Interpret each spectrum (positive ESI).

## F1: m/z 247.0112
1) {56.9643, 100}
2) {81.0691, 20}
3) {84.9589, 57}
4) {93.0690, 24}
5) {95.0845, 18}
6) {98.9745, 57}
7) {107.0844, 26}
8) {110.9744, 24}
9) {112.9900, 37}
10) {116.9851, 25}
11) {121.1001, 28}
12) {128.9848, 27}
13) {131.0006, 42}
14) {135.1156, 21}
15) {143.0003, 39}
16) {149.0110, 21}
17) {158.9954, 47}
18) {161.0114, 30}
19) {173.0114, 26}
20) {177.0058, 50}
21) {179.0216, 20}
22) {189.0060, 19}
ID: Likely calcium adduct ion: CaC7H11O7+. Elutes at 225 s.

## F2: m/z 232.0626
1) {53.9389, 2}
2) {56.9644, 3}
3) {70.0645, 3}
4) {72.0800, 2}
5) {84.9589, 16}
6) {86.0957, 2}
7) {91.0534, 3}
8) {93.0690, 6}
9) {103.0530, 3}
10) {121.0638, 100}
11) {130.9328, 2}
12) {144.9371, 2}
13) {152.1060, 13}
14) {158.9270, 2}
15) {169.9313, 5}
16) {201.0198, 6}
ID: Likely N-Methyltyramine sulfate, CNCCc1ccc(OS(=O)(=O)O)cc1 (C9H13NO4S, [M+H]+). Likely class: Organic sulfuric acids and derivatives. Elutes at 226 s.
Structure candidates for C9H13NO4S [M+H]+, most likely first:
  0.89 N-Methyltyramine sulfate, CNCCc1ccc(OS(=O)(=O)O)cc1
  0.11 none of these
Peak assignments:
  93.0690: C7H9+
  121.0638: C8H9O+
  152.1060: C9H14NO+ (piece *Oc1ccc(CCNC)cc1)
  201.0198: C8H9O4S+ (loss of CH5N)

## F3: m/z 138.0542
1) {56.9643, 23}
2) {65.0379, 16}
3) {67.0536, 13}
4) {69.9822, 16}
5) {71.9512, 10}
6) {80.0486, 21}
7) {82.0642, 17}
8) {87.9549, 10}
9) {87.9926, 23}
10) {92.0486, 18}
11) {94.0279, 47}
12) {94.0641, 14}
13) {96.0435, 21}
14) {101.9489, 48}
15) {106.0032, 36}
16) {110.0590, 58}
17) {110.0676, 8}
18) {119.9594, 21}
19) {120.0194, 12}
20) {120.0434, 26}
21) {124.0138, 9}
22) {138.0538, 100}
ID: Tentatively 1-(2-hydroxyethyl)pyrrole-2-carboxylic acid, O=C(O)c1cccn1CCO or a related isomer (C7H9NO3, [M+H-H2O]+). Elutes at 230 s.
Structure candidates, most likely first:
  0.27 1-(2-hydroxyethyl)pyrrole-2-carboxylic acid, O=C(O)c1cccn1CCO as [M+H-H2O]+
  0.03 4,5-dihydro-1H-pyrano[3,4-b]pyrrol-7-one, O=C1OCCc2cc[nH]c21 as [M+H]+
  0.70 none of these
Peak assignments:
  65.0379: C5H5+ (loss of C2H3NO2)
  67.0536: C5H7+ (loss of C2HNO2)
  80.0486: C5H6N+ (loss of C2H2O2)
  82.0642: C5H8N+ (loss of C2O2)
  92.0486: C6H6N+ (loss of CH2O2)
  94.0279: C5H4NO+ (loss of C2H4O)
  94.0641: C6H8N+ (loss of CO2)
  96.0435: C5H6NO+ (loss of C2H2O)
  110.0590: C6H8NO+ (loss of CO)
  120.0194: C7H4O2+•
  120.0434: C7H6NO+ (loss of H2O)
  138.0538: C7H8NO2+ precursor

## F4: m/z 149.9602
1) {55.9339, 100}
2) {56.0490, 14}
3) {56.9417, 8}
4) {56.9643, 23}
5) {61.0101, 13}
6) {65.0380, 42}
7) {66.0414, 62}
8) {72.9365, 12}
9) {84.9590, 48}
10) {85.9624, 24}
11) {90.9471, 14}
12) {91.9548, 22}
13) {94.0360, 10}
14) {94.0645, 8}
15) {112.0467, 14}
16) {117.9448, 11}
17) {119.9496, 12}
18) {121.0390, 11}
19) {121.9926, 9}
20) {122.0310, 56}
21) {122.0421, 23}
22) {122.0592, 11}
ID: Likely iron adduct ion: FeC2H6O4+. Elutes at 232 s.

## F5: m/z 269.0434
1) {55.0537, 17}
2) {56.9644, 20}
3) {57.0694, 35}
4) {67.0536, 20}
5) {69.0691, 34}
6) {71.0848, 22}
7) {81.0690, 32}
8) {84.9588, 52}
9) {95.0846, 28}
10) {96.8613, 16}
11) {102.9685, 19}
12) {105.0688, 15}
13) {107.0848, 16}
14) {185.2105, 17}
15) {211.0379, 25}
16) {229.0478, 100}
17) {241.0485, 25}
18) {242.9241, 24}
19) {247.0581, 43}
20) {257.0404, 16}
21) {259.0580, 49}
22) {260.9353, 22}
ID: Tentative composition C15H9O5+. Elutes at 233 s.

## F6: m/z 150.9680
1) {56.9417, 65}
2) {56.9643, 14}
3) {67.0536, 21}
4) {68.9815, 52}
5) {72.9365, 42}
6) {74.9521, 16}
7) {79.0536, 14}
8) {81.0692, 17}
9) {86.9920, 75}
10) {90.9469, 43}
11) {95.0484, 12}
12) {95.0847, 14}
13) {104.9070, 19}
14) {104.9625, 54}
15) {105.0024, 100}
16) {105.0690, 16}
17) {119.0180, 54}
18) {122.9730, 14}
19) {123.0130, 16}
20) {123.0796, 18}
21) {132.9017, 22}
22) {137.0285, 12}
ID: Likely iron adduct ion: FeC2H7O4+. Elutes at 234 s.

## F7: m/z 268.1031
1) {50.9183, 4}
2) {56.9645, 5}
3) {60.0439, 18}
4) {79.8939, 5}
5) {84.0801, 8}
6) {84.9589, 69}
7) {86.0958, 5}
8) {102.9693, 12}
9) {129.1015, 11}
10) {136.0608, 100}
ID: Tentative composition C10H14N5O4+. Elutes at 247 s.
Structure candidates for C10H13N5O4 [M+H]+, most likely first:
  0.17 2-(hydroxymethyl)-5-(2-imino-1H-purin-9-yl)oxolane-3,4-diol, N=c1nc2c(c[nH]1)ncn2C1OC(CO)C(O)C1O
  0.05 Adenosine, Nc1ncnc2c1ncn2C1OC(CO)C(O)C1O
  0.05 2-(6-aminopurin-9-yl)oxane-3,4,5-triol, Nc1ncnc2c1ncn2C1OCC(O)C(O)C1O
  0.73 none of these
Peak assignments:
  60.0439: C2H6NO+
  84.0801: C5H10N+
  136.0608: C5H6N5+

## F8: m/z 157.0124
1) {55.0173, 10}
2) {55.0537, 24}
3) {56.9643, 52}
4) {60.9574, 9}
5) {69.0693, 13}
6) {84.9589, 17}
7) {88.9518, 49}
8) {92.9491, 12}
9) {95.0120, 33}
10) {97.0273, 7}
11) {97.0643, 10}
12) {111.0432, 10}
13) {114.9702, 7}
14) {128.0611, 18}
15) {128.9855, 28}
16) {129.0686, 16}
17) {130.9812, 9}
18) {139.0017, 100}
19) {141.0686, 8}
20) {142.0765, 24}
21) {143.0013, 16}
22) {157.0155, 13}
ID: C6H5O5+; most likely C6H4O5 as [M+H]+. No structure assigned. Some main peaks are unassigned, so the spectrum may be mixed. Elutes at 258 s.

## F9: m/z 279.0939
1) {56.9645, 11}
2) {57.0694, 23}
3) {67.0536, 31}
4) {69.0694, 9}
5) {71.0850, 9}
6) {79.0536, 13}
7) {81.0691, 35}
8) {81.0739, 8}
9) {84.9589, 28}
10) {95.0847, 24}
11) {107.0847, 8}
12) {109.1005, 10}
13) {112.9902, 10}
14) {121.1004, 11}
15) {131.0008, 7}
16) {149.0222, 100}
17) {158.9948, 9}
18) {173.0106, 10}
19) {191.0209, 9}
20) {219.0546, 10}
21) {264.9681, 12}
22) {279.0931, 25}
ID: C11H16N2NaO5+; most likely C11H16N2O5 as [M+Na]+. No structure assigned. Another ion of the same compound would help confirm this. Elutes at 261 s.
Peak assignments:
  57.0694: C4H9+
  67.0536: C5H7+
  69.0694: C5H9+
  71.0850: C5H11+
  79.0536: C6H7+
  81.0691: C6H9+
  95.0847: C7H11+
  107.0847: C8H11+
  109.1005: C8H13+
  121.1004: C9H13+
  149.0222: C8H5O3+
  279.0931: C11H16N2NaO5+ precursor

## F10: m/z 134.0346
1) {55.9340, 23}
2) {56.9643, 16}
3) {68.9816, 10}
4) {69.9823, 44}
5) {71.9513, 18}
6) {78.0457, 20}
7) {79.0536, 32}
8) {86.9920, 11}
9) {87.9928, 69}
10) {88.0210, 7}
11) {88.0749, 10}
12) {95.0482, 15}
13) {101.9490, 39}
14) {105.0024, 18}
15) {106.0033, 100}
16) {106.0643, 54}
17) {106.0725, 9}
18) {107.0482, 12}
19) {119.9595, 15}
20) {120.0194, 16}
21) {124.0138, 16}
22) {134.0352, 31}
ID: Neutral losses: C2H4 to 106.0033, C2H6O to 87.9928. Fragments with one fitting formula: 95.0482 C6H7O+, 79.0536 C6H7+. No confident formula. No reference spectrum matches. Elutes at 262 s.

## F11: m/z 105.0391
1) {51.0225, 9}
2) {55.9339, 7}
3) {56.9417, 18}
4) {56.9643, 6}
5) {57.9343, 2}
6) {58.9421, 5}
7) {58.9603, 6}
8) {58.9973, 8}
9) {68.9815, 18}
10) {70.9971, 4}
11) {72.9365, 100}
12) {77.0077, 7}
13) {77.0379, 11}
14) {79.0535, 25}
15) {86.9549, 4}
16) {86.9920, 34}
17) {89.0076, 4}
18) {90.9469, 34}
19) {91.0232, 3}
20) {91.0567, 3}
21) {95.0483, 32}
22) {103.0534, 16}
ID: No confident formula. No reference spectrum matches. Elutes at 269 s.

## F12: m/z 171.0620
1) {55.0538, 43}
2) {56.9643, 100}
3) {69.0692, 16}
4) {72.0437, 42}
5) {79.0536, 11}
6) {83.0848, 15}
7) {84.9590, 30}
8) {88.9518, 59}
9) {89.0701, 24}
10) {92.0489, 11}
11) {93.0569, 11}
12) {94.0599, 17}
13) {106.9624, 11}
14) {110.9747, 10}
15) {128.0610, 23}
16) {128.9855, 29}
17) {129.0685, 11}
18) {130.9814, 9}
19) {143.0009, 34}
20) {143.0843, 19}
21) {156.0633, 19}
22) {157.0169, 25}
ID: Tentative composition C6H12NaO4+. Some main peaks are unassigned, so the spectrum may be mixed. Elutes at 270 s.

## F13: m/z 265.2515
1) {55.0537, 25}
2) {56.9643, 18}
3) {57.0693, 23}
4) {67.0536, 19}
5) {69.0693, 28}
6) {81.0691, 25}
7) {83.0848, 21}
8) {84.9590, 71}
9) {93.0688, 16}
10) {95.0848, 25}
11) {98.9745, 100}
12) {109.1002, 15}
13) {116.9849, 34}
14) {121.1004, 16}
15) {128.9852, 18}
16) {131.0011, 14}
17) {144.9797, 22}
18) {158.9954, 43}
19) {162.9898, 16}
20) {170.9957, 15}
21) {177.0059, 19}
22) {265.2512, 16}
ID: The ion is C18H33O+. Some main peaks are unassigned, so the spectrum may be mixed. Elutes at 271 s.

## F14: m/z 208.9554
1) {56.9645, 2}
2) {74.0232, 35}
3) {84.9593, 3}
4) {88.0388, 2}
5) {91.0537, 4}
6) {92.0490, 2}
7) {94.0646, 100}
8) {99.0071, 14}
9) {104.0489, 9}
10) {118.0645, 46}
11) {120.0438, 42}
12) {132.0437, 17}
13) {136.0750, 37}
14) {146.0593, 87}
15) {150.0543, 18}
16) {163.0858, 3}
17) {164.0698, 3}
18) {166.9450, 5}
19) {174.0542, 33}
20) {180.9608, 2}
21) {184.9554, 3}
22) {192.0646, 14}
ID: No confident formula. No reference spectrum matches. Elutes at 272 s.

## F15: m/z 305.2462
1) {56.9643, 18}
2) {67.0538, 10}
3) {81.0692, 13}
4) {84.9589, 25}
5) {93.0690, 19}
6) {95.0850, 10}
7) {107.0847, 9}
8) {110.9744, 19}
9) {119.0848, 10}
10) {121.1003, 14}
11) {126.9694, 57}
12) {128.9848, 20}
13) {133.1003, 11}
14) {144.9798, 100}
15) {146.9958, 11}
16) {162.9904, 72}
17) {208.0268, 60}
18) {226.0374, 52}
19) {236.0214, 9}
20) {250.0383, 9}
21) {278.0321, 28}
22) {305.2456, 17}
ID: Tentative composition C20H33O2+. Some main peaks are unassigned, so the spectrum may be mixed. Elutes at 273 s.

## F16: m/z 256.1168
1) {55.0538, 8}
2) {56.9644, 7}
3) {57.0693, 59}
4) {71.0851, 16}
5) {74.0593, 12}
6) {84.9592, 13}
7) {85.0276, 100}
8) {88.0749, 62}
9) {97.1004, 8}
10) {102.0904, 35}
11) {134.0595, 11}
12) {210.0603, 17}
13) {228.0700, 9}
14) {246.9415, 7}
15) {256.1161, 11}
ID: [M+H]+ of C12H17NO5; best candidate, uncertain: 2-furoylcarnitine, C[N+](C)(C)CC(CC(=O)[O-])OC(=O)c1ccco1. Elutes at 273 s.
Structure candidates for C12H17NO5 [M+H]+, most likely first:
  0.60 2-furoylcarnitine, C[N+](C)(C)CC(CC(=O)[O-])OC(=O)c1ccco1
  0.40 none of these
Peak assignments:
  55.0538: C4H7+
  57.0693: C4H9+
  71.0851: C5H11+
  74.0593: C3H8NO+
  85.0276: C4H5O2+
  88.0749: C4H10NO+
  97.1004: C7H13+
  102.0904: C5H12NO+
  134.0595: C8H8NO+
  256.1161: C12H18NO5+ precursor

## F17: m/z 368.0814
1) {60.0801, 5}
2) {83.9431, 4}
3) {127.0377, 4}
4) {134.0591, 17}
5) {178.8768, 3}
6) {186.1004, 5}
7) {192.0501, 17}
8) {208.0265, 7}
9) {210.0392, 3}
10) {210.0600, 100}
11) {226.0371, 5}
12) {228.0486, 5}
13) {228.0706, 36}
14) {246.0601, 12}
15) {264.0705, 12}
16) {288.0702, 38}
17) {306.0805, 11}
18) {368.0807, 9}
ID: Neutral losses: C6H8O6 to 192.0501. Formula candidates: C13H22NO7S2+, score 0.90. If C13H22NO7S2+: peaks explained: 306.0805 C12H20NO4S2+, 288.0702 C12H18NO3S2+, 264.0705 C10H18NO3S2+, 246.0601 C10H16NO2S2+, 228.0706 C7H18NO3S2+, 226.0371 C6H12NO6S+, 208.0265 C6H10NO5S+, 192.0501 C7H14NOS2+, 134.0591 C8H8NO+, 127.0377 C6H7O3+, 60.0801 C3H10N+. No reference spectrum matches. Elutes at 275 s.

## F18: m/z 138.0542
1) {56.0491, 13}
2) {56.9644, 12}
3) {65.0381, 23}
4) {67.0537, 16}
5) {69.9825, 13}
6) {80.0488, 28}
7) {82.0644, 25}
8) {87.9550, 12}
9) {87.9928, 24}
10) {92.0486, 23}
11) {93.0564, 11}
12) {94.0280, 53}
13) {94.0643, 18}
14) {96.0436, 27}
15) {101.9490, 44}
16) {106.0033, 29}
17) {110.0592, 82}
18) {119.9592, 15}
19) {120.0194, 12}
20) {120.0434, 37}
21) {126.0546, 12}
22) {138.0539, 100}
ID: Tentatively 1-(2-hydroxyethyl)pyrrole-2-carboxylic acid, O=C(O)c1cccn1CCO or a related isomer (C7H9NO3, [M+H-H2O]+). Elutes at 283 s.
Structure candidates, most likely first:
  0.27 1-(2-hydroxyethyl)pyrrole-2-carboxylic acid, O=C(O)c1cccn1CCO as [M+H-H2O]+
  0.03 4,5-dihydro-1H-pyrano[3,4-b]pyrrol-7-one, O=C1OCCc2cc[nH]c21 as [M+H]+
  0.70 none of these
Peak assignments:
  56.0491: C3H6N+ (loss of C4H2O2)
  65.0381: C5H5+ (loss of C2H3NO2)
  67.0537: C5H7+ (loss of C2HNO2)
  80.0488: C5H6N+ (loss of C2H2O2)
  82.0644: C5H8N+ (loss of C2O2)
  92.0486: C6H6N+ (loss of CH2O2)
  93.0564: C6H7N+•
  94.0280: C5H4NO+ (loss of C2H4O)
  94.0643: C6H8N+ (loss of CO2)
  96.0436: C5H6NO+ (loss of C2H2O)
  110.0592: C6H8NO+ (loss of CO)
  120.0194: C7H4O2+•
  120.0434: C7H6NO+ (loss of H2O)
  138.0539: C7H8NO2+ precursor

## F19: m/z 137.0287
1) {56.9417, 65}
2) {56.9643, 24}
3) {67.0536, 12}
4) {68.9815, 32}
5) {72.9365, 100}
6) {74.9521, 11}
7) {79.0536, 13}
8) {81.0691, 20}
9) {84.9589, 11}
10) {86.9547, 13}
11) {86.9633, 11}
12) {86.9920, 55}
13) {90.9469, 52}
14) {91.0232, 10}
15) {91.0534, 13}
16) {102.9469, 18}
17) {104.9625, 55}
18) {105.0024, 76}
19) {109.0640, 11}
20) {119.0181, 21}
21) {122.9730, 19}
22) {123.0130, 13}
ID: Neutral losses: H2O to 119.0181, CH4O to 105.0024, CH2O2 to 91.0232. Fragments with one fitting formula: 91.0534 C7H7+. No confident formula. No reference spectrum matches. Elutes at 286 s.

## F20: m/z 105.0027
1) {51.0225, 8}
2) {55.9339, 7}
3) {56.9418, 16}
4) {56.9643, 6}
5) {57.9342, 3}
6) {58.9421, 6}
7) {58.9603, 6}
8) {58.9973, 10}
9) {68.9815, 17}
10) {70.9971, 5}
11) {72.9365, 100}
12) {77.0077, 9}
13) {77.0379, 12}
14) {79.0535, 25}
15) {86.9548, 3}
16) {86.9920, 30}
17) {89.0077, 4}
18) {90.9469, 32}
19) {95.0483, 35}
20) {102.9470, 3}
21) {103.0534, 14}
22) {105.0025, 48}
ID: Neutral losses: H2O to 86.9920, 2 H2O to 68.9815. No confident formula. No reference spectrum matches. Elutes at 287 s.

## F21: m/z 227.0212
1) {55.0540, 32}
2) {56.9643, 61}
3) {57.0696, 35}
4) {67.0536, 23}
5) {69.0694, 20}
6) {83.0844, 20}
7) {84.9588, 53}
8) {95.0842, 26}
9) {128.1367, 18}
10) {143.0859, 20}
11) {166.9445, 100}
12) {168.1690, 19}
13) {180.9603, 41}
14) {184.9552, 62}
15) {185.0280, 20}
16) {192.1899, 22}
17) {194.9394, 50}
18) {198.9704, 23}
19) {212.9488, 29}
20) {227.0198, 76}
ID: Fragments with one fitting formula: 69.0694 C5H9+, 67.0536 C5H7+, 57.0696 C4H9+, 55.0540 C4H7+. No confident formula. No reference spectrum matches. Elutes at 288 s.

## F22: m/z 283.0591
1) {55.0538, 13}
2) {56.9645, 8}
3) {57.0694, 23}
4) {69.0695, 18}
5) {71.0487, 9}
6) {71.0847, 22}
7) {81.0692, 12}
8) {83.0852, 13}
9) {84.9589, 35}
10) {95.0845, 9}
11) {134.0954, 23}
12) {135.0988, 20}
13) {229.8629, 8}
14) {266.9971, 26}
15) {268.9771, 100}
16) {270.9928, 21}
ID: Fragments with one fitting formula: 134.0954 C9H12N+, 83.0852 C6H11+, 81.0692 C6H9+, 71.0847 C5H11+, 71.0487 C4H7O+, 69.0695 C5H9+, 57.0694 C4H9+, 55.0538 C4H7+. No confident formula. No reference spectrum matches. Elutes at 292 s.

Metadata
Source: Homo sapiens
MS platform: Orbitrap Fusion Lumos
Material: plasma (NIST SRM 1950)
Extract: cold ethanol protein precipitation
Method: C18 HSS T3, positive mode
Project: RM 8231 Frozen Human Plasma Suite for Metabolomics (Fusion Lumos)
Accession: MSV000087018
